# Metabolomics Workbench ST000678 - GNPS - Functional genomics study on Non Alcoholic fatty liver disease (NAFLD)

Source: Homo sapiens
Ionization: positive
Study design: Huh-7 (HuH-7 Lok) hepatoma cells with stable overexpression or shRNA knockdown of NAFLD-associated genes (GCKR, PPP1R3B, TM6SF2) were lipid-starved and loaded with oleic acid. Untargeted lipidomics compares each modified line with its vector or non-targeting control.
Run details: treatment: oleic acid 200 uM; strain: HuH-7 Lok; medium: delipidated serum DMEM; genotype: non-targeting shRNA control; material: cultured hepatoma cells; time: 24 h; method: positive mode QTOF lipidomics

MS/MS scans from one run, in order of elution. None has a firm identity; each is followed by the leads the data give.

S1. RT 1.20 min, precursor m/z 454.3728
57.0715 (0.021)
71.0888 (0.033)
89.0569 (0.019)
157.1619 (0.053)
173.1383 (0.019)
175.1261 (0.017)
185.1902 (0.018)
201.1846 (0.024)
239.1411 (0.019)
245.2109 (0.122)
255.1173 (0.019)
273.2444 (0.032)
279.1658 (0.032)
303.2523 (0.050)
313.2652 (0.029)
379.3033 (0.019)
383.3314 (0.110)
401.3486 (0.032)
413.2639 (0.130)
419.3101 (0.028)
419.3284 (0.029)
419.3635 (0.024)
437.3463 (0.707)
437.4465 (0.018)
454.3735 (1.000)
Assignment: C23H52NO7+; most likely C23H48O7 as [M+NH4]+. No structure assigned. Class: Organooxygen compounds. This scan alone may not settle the call.
Peaks:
454.3735 = C23H52NO7+ precursor
437.3463 = C23H49O7+
245.2109 = C14H29O3+
Ranked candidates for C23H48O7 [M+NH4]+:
CCCCCCCCCCCOCCOCCOCCOCCOCCOCCO: 0.31
CCCCCCCCCCOCCOCCOCCOCCOCCOCCOC: 0.16
none of these: 0.53

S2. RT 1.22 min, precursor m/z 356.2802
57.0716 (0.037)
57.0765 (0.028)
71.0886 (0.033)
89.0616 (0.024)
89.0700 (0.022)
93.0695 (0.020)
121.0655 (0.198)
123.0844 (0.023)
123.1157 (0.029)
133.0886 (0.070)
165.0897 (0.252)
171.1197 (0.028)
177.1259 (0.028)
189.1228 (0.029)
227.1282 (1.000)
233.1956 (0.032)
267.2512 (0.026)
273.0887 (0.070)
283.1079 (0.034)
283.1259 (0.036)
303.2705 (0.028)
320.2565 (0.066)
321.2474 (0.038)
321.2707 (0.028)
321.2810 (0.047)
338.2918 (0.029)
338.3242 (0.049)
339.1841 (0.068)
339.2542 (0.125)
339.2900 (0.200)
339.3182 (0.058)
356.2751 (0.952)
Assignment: Neutral losses: NH3 to 339.2542. Ranked ion formulas (unconfirmed): C20H38NO4+ 0.89. If C20H38NO4+: fragments: 339.2542 C20H35O4+, 320.2565 C20H34NO2+, 227.1282 C12H19O4+, 165.0897 C10H13O2+, 121.0655 C8H9O+. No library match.

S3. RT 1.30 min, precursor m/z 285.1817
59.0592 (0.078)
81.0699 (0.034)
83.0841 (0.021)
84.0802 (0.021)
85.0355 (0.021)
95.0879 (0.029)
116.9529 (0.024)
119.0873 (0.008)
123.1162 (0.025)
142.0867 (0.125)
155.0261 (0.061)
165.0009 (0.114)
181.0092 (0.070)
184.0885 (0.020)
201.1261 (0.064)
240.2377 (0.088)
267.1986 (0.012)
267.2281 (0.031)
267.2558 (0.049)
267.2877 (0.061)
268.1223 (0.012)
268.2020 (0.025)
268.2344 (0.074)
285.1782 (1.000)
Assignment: By mass alone: 142.0867 C7H12NO2+, 123.1162 C9H15+, 84.0802 C5H10N+, 81.0699 C6H9+, 59.0592 C2H7N2+. No formula scored well. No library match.

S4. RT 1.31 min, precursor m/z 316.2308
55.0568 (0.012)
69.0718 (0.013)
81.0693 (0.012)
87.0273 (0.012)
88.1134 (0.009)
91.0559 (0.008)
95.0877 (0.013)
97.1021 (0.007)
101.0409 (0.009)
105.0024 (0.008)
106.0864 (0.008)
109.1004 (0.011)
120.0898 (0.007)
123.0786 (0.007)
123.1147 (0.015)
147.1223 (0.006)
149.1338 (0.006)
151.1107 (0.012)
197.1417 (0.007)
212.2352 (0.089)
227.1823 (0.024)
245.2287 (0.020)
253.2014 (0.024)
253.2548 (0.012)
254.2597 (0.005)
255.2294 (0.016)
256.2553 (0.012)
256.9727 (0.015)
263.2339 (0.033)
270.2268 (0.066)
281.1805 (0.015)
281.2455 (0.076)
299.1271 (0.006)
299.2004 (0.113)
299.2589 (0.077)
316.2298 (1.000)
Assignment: By mass alone: 109.1004 C8H13+, 106.0864 C4H12NO2+, 97.1021 C7H13+, 81.0693 C6H9+. No formula scored well. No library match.

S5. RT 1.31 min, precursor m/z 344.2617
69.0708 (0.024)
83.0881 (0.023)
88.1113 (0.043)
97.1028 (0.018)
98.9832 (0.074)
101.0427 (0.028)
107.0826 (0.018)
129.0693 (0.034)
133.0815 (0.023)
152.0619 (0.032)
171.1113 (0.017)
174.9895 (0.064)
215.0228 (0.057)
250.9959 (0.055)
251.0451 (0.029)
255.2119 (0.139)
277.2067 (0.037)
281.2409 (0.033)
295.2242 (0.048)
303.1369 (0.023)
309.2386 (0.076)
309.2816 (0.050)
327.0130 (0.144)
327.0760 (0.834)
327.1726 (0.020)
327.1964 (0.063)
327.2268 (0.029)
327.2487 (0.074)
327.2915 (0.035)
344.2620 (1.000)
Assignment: Best ion formula, uncertain: C19H38NO2S+.

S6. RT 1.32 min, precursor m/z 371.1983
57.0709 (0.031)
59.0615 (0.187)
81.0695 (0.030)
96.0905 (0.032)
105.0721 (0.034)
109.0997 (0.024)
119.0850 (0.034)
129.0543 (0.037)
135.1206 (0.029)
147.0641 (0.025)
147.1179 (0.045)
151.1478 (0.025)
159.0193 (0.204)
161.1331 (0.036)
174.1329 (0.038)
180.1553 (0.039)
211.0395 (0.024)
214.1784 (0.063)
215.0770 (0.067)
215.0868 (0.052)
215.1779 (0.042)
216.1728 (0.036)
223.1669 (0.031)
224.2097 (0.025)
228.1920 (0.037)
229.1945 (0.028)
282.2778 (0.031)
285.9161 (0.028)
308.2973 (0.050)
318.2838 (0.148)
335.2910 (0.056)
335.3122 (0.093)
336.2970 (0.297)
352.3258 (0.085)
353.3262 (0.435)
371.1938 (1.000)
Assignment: By mass alone: 161.1331 C12H17+, 151.1478 C11H19+, 119.0850 C9H11+, 81.0695 C6H9+, 57.0709 C4H9+. No formula scored well. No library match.

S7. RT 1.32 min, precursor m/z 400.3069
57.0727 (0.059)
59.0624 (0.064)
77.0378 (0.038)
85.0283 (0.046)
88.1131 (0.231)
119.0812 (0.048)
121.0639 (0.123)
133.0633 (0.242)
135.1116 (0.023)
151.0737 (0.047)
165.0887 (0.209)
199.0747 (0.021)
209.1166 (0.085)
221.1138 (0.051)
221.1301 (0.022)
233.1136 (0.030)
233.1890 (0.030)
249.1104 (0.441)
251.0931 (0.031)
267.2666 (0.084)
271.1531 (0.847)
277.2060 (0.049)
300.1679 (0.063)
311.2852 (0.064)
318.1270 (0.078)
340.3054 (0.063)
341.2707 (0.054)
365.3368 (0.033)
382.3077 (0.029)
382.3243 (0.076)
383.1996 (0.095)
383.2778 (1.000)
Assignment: C22H42NO5+; most likely C22H38O5 as [M+NH4]+. No structure assigned. This scan alone may not settle the call.
Peaks:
383.2778 = C22H39O5+
271.1531 = C14H23O5+
267.2666 = C18H35O+
209.1166 = C12H17O3+
121.0639 = C8H9O+
85.0283 = C4H5O2+
Ranked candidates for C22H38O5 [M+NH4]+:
Triton X-45(n=4), CC(C)(C)CC(C)(C)c1ccc(OCCOCCOCCOCCO)cc1: 0.45
none of these: 0.55

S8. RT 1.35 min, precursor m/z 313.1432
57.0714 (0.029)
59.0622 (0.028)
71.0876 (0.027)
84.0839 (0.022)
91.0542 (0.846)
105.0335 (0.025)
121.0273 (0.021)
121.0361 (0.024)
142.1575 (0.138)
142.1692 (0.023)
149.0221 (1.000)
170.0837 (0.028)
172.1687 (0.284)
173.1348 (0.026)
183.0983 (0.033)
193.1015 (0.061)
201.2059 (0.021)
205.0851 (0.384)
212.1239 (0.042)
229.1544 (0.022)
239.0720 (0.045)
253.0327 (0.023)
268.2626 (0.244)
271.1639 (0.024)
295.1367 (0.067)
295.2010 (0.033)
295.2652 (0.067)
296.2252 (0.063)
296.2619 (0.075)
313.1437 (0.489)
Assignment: Best ion formula, uncertain: C19H21O4+. This spectrum alone may not be enough to confirm it.
Peaks:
313.1437 = C19H21O4+ precursor
205.0851 = C12H13O3+
193.1015 = C15H13+
149.0221 = C8H5O3+
91.0542 = C7H7+
Ranked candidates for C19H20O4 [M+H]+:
Benzyl butyl phthalate, CCCCOC(=O)c1ccccc1C(=O)OCc1ccccc1: 0.48
none of these: 0.52

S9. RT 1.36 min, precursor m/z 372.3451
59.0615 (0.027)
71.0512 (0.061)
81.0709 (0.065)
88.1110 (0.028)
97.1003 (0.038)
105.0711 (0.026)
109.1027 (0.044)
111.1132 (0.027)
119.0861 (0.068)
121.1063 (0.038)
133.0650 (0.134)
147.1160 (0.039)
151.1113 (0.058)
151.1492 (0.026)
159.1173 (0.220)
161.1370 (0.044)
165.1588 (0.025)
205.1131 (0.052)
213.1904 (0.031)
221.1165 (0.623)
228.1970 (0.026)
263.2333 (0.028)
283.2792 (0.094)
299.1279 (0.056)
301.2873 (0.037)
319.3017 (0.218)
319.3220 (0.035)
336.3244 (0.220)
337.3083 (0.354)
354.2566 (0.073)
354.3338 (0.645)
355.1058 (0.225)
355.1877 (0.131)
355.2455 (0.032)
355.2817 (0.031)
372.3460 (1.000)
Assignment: Best ion formula, uncertain: C22H46NO3+. This scan alone may not settle the call.

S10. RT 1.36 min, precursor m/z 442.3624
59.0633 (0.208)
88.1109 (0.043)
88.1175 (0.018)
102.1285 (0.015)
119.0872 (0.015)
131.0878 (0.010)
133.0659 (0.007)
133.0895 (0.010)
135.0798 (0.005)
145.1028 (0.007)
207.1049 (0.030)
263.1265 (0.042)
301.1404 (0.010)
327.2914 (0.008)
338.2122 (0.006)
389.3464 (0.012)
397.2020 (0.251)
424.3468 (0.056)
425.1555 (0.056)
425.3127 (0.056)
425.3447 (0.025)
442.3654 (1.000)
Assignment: By mass alone: 102.1285 C6H16N+, 88.1109 C5H14N+. No formula scored well. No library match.

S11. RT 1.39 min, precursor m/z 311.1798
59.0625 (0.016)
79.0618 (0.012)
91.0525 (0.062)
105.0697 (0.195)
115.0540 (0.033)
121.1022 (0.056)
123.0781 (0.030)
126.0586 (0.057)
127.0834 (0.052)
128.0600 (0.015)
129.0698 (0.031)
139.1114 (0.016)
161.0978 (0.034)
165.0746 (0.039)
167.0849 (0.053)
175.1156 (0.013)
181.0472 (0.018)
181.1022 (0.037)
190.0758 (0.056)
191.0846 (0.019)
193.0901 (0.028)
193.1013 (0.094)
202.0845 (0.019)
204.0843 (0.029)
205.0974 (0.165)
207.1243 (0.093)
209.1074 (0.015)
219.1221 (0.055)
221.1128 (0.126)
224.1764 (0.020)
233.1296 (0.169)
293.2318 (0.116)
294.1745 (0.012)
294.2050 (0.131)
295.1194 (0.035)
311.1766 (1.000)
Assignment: By mass alone: 129.0698 C10H9+, 115.0540 C9H7+, 105.0697 C8H9+. No formula scored well. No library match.

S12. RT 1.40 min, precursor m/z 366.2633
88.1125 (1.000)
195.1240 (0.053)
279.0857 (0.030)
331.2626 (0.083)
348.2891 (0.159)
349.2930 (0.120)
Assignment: By mass alone: 88.1125 C5H14N+. Ranked ion formulas (unconfirmed): C21H36NO4+ 0.55. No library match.

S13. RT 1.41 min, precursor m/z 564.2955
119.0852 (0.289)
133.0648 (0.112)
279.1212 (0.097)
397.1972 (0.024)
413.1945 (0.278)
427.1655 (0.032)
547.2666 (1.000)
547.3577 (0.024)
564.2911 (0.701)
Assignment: Best ion formula, uncertain: C33H42NO7+.
Peaks:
564.2911 = C33H42NO7+ precursor
547.2666 = C33H39O7+
413.1945 = C24H29O6+
279.1212 = C15H19O5+
133.0648 = C9H9O+
119.0852 = C9H11+

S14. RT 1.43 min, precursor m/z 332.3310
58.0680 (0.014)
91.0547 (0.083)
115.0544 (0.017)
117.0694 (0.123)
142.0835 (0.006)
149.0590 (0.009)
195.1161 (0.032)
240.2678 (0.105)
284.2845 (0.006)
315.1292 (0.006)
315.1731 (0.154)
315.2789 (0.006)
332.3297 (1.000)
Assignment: Composition C23H42N+; not identified further. Class: Benzene and substituted derivatives.
Peaks:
332.3297 = C23H42N+ precursor
240.2678 = C16H34N+
117.0694 = C9H9+
91.0547 = C7H7+

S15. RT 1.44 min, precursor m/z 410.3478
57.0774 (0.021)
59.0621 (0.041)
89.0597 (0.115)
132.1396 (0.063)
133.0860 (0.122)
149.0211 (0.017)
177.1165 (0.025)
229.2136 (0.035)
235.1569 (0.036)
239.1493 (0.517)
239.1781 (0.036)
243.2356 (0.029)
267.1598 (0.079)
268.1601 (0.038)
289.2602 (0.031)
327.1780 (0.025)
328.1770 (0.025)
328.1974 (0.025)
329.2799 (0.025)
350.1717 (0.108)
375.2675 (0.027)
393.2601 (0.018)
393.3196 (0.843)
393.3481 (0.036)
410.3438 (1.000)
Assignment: Neutral losses: NH3 to 393.3196. By mass alone: 89.0597 C4H9O2+. No formula scored well. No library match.

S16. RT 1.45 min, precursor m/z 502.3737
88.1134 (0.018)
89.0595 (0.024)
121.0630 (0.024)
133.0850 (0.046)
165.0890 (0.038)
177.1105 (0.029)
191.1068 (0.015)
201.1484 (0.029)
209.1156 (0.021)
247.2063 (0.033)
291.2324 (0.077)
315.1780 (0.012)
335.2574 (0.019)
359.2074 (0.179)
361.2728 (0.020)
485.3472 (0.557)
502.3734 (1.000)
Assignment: C27H52NO7+; most likely C27H48O7 as [M+NH4]+. No structure assigned. Class: Benzene and substituted derivatives.
Peaks:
502.3734 = C27H52NO7+ precursor
485.3472 = C27H49O7+
359.2074 = C18H31O7+
247.2063 = C17H27O+
201.1484 = C11H21O3+
Ranked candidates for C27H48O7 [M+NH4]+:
CCCCCCC(C)(C)c1ccc(OCCOCCOCCOCCOCCOCCO)cc1: 0.13
CCCCCCCCCc1ccc(OCCOCCOCCOCCOCCOCCO)cc1: 0.12
none of these: 0.75
